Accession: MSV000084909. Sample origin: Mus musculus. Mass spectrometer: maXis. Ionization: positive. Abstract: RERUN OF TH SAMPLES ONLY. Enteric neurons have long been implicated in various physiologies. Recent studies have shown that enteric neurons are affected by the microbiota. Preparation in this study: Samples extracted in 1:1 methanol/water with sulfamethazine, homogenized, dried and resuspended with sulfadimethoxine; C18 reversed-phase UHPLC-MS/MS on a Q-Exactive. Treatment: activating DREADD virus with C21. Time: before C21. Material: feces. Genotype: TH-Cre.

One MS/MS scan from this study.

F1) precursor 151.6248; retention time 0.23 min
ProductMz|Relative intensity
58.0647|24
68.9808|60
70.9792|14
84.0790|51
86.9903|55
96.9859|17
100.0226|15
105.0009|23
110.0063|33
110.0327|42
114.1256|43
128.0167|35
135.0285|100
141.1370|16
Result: No confident formula. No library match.
